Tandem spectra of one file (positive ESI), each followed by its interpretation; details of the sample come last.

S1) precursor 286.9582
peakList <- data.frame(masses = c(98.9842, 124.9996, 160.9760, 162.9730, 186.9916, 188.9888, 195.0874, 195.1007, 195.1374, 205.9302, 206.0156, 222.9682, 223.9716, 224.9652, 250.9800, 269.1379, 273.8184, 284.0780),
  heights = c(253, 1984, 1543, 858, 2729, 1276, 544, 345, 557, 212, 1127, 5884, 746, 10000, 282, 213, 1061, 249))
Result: Tentative composition C6H13Cl3O4P+. The selected precursor is its M+2 isotope peak. Elutes at 1278 s.

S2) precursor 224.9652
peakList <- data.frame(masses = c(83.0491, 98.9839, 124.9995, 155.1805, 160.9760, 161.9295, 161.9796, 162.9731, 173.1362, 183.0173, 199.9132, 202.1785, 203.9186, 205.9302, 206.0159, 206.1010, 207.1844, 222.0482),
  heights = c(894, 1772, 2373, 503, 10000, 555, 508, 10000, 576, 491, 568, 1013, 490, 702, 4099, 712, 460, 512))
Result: Reads as inorganic or metal-containing ion. Elutes at 1279 s.

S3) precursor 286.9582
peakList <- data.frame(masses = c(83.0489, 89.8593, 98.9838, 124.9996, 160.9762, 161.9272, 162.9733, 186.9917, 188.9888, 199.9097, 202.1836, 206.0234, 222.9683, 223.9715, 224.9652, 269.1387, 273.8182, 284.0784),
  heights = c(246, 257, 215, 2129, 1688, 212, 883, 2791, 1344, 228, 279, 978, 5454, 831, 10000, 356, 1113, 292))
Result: Ion formula C6H13Cl3O4P+; adduct and structure open. The selected precursor is its M+2 isotope peak. Elutes at 1299 s.

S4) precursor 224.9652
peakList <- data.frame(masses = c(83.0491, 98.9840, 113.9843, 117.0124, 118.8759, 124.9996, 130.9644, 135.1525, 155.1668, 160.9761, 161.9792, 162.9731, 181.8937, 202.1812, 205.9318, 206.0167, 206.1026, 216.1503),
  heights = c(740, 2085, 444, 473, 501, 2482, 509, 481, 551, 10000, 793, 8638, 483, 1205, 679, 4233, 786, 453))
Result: Reads as inorganic or metal-containing ion. Elutes at 1300 s.

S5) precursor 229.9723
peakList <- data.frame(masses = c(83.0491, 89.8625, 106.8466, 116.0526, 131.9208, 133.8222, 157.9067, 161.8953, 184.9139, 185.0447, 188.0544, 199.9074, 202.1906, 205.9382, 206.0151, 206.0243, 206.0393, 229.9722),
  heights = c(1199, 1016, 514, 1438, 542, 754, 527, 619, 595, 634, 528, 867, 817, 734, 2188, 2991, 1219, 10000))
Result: Mass differences fit C2H7N to 184.9139. Elutes at 1378 s.

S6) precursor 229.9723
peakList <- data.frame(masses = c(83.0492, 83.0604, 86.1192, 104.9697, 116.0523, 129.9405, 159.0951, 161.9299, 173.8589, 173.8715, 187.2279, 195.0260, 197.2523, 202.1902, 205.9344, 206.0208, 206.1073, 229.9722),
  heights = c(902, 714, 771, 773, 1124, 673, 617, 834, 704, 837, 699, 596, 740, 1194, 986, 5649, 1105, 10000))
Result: No annotation. Elutes at 1404 s.

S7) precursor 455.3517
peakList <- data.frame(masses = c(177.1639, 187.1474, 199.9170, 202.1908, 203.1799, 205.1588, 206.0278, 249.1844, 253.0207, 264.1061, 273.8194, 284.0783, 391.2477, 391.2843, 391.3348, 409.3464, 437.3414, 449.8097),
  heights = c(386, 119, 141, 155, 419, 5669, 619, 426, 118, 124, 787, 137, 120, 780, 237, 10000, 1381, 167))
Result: Ion C30H47O3+, likely [M+H]+ of C30H46O3; structure open. Elutes at 1409 s.
Assigned peaks: 437.3414 C30H45O2+ (loss of H2O) | 409.3464 C29H45O+ (loss of CH2O2) | 249.1844 C16H25O2+ | 205.1588 C14H21O+ | 203.1799 C15H23+
Ranked candidates for C30H46O3 [M+H]+: oleanonic acid, CC1(C)CCC2(C(=O)O)CCC3(C)C(=CCC4C5(C)CCC(=O)C(C)(C)C5CCC43C)C2C1 (0.17) | Ursonic acid, CC1CCC2(C(=O)O)CCC3(C)C(=CCC4C5(C)CCC(=O)C(C)(C)C5CCC43C)C2C1C (0.12) | none of these (0.71)

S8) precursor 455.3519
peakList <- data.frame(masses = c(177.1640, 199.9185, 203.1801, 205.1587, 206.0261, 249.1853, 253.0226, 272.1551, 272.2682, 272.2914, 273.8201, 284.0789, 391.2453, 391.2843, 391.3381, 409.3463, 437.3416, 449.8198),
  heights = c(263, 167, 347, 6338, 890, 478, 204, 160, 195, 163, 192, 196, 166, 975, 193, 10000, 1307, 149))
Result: Ion C30H47O3+, likely [M+H]+ of C30H46O3; structure open. Elutes at 1421 s.
Assigned peaks: 437.3416 C30H45O2+ (loss of H2O) | 409.3463 C29H45O+ (loss of CH2O2) | 249.1853 C16H25O2+ | 205.1587 C14H21O+
Ranked candidates for C30H46O3 [M+H]+: oleanonic acid, CC1(C)CCC2(C(=O)O)CCC3(C)C(=CCC4C5(C)CCC(=O)C(C)(C)C5CCC43C)C2C1 (0.17) | Ursonic acid, CC1CCC2(C(=O)O)CCC3(C)C(=CCC4C5(C)CCC(=O)C(C)(C)C5CCC43C)C2C1C (0.12) | none of these (0.71)

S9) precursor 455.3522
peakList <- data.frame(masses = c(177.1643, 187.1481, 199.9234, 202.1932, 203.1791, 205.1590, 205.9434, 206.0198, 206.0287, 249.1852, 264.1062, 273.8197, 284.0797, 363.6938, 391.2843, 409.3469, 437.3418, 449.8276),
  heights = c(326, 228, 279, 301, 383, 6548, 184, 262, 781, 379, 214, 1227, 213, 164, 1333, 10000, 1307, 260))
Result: Ion C30H47O3+, likely [M+H]+ of C30H46O3; structure open. Elutes at 1424 s.
Assigned peaks: 437.3418 C30H45O2+ (loss of H2O) | 409.3469 C29H45O+ (loss of CH2O2) | 205.1590 C14H21O+
Ranked candidates for C30H46O3 [M+H]+: oleanonic acid, CC1(C)CCC2(C(=O)O)CCC3(C)C(=CCC4C5(C)CCC(=O)C(C)(C)C5CCC43C)C2C1 (0.17) | Ursonic acid, CC1CCC2(C(=O)O)CCC3(C)C(=CCC4C5(C)CCC(=O)C(C)(C)C5CCC43C)C2C1C (0.12) | none of these (0.71)

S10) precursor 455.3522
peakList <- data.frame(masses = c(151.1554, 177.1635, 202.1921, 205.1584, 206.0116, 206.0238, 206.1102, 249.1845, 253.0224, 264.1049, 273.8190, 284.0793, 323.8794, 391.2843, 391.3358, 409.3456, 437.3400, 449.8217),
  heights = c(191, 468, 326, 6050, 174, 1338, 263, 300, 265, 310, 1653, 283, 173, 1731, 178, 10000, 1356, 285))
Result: Ion C30H47O3+, likely [M+H]+ of C30H46O3; structure open. Elutes at 1426 s.
Assigned peaks: 409.3456 C29H45O+ (loss of CH2O2) | 205.1584 C14H21O+ | 177.1635 C13H21+
Ranked candidates for C30H46O3 [M+H]+: oleanonic acid, CC1(C)CCC2(C(=O)O)CCC3(C)C(=CCC4C5(C)CCC(=O)C(C)(C)C5CCC43C)C2C1 (0.17) | Ursonic acid, CC1CCC2(C(=O)O)CCC3(C)C(=CCC4C5(C)CCC(=O)C(C)(C)C5CCC43C)C2C1C (0.12) | none of these (0.71)

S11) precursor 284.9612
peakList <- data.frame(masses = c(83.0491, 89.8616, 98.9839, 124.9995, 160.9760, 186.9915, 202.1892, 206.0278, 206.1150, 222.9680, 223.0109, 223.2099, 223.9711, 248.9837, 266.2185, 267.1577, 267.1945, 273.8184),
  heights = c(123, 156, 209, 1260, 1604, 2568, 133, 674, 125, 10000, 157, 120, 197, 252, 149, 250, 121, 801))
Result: [M+H]+ of C6H12Cl3O4P; best candidate, uncertain: Tris(2-chloroethyl) phosphate, O=P(OCCCl)(OCCCl)OCCCl. Elutes at 1446 s.
Ranked candidates for C6H12Cl3O4P [M+H]+: Tris(2-chloroethyl) phosphate, O=P(OCCCl)(OCCCl)OCCCl (0.58) | none of these (0.42)

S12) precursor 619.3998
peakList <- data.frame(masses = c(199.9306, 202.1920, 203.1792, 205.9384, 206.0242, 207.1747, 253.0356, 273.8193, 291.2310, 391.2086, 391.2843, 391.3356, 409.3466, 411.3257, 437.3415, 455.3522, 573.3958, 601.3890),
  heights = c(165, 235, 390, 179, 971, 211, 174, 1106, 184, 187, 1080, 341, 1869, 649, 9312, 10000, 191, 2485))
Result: [M+H]+ of C39H54O6; a weak lead is 3-O-cis-Coumaroylmaslinic acid, CC1(C)CCC2(C(=O)O)CCC3(C)C(=CCC4C5(C)CC(O)C(OC(=O)C=Cc6ccc(O)cc6)C(C)(C)C5CCC43C)C2C1 or something close to it. Elutes at 1539 s.
Assigned peaks: 601.3890 C39H53O5+ (loss of H2O) | 455.3522 C30H47O3+ | 437.3415 C30H45O2+ | 411.3257 C28H43O2+ | 409.3466 C29H45O+ | 391.2843 C24H39O4+
Ranked candidates for C39H54O6 [M+H]+: CC1CCC2(C(=O)O)CCC3(C)C(=CCC4C5(C)CC(O)C(OC(=O)C=Cc6ccc(O)cc6)C(C)(C)C5CCC43C)C2C1C (0.16) | 3-O-cis-Coumaroylmaslinic acid, CC1(C)CCC2(C(=O)O)CCC3(C)C(=CCC4C5(C)CC(O)C(OC(=O)C=Cc6ccc(O)cc6)C(C)(C)C5CCC43C)C2C1 (0.10) | coumaroylhederagenin, CC1(C)CCC2(C(=O)O)CCC3(C)C(=CCC4C5(C)CCC(O)C(C)(COC(=O)C=Cc6ccc(O)cc6)C5CCC43C)C2C1 (0.05) | none of these (0.69)

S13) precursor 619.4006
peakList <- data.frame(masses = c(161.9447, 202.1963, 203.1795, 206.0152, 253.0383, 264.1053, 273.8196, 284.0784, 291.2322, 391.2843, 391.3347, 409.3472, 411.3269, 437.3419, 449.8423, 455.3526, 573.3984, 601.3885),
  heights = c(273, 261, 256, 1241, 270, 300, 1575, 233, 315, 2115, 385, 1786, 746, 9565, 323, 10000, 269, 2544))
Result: [M+H]+ of C39H54O6; a weak lead is 3-O-cis-Coumaroylmaslinic acid, CC1(C)CCC2(C(=O)O)CCC3(C)C(=CCC4C5(C)CC(O)C(OC(=O)C=Cc6ccc(O)cc6)C(C)(C)C5CCC43C)C2C1 or something close to it. Elutes at 1544 s.
Assigned peaks: 601.3885 C39H53O5+ (loss of H2O) | 455.3526 C30H47O3+ | 437.3419 C30H45O2+ | 411.3269 C28H43O2+ | 409.3472 C29H45O+ | 391.2843 C24H39O4+
Ranked candidates for C39H54O6 [M+H]+: CC1CCC2(C(=O)O)CCC3(C)C(=CCC4C5(C)CC(O)C(OC(=O)C=Cc6ccc(O)cc6)C(C)(C)C5CCC43C)C2C1C (0.16) | 3-O-cis-Coumaroylmaslinic acid, CC1(C)CCC2(C(=O)O)CCC3(C)C(=CCC4C5(C)CC(O)C(OC(=O)C=Cc6ccc(O)cc6)C(C)(C)C5CCC43C)C2C1 (0.10) | coumaroylhederagenin, CC1(C)CCC2(C(=O)O)CCC3(C)C(=CCC4C5(C)CCC(O)C(C)(COC(=O)C=Cc6ccc(O)cc6)C5CCC43C)C2C1 (0.05) | none of these (0.69)

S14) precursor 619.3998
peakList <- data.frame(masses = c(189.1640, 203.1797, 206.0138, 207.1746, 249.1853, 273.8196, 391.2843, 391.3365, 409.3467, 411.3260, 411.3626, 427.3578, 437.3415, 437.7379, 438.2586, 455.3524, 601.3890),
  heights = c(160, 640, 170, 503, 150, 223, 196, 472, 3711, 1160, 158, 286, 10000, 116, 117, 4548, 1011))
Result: [M+H]+ of C39H54O6; a weak lead is 3-O-cis-Coumaroylmaslinic acid, CC1(C)CCC2(C(=O)O)CCC3(C)C(=CCC4C5(C)CC(O)C(OC(=O)C=Cc6ccc(O)cc6)C(C)(C)C5CCC43C)C2C1 or something close to it. Class: Prenol lipids. Elutes at 1559 s.
Assigned peaks: 601.3890 C39H53O5+ (loss of H2O) | 455.3524 C30H47O3+ | 437.3415 C30H45O2+ | 411.3260 C28H43O2+ | 409.3467 C29H45O+ | 391.3365 C29H43+ | 207.1746 C14H23O+ | 203.1797 C15H23+
Ranked candidates for C39H54O6 [M+H]+: CC1CCC2(C(=O)O)CCC3(C)C(=CCC4C5(C)CC(O)C(OC(=O)C=Cc6ccc(O)cc6)C(C)(C)C5CCC43C)C2C1C (0.16) | 3-O-cis-Coumaroylmaslinic acid, CC1(C)CCC2(C(=O)O)CCC3(C)C(=CCC4C5(C)CC(O)C(OC(=O)C=Cc6ccc(O)cc6)C(C)(C)C5CCC43C)C2C1 (0.10) | coumaroylhederagenin, CC1(C)CCC2(C(=O)O)CCC3(C)C(=CCC4C5(C)CCC(O)C(C)(COC(=O)C=Cc6ccc(O)cc6)C5CCC43C)C2C1 (0.05) | none of these (0.69)

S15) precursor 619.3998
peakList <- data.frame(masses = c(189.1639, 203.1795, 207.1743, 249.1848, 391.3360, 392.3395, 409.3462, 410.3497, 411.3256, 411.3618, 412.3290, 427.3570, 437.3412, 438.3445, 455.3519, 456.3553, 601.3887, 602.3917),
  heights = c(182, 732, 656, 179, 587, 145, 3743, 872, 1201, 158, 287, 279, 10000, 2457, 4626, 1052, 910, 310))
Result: [M+H]+ of C39H54O6; a weak lead is 3-O-cis-Coumaroylmaslinic acid, CC1(C)CCC2(C(=O)O)CCC3(C)C(=CCC4C5(C)CC(O)C(OC(=O)C=Cc6ccc(O)cc6)C(C)(C)C5CCC43C)C2C1 or something close to it. Class: Prenol lipids. Elutes at 1561 s.
Assigned peaks: 601.3887 C39H53O5+ (loss of H2O) | 455.3519 C30H47O3+ | 437.3412 C30H45O2+ | 411.3256 C28H43O2+ | 409.3462 C29H45O+ | 391.3360 C29H43+ | 207.1743 C14H23O+ | 203.1795 C15H23+
Ranked candidates for C39H54O6 [M+H]+: CC1CCC2(C(=O)O)CCC3(C)C(=CCC4C5(C)CC(O)C(OC(=O)C=Cc6ccc(O)cc6)C(C)(C)C5CCC43C)C2C1C (0.16) | 3-O-cis-Coumaroylmaslinic acid, CC1(C)CCC2(C(=O)O)CCC3(C)C(=CCC4C5(C)CC(O)C(OC(=O)C=Cc6ccc(O)cc6)C(C)(C)C5CCC43C)C2C1 (0.10) | coumaroylhederagenin, CC1(C)CCC2(C(=O)O)CCC3(C)C(=CCC4C5(C)CCC(O)C(C)(COC(=O)C=Cc6ccc(O)cc6)C5CCC43C)C2C1 (0.05) | none of these (0.69)

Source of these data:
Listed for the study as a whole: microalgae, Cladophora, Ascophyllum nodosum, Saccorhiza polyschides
Acquired on: LTQ Orbitrap
Extract: ethyl acetate
Material: microalgal culture extract
Strain: CCAP 927-1
Project: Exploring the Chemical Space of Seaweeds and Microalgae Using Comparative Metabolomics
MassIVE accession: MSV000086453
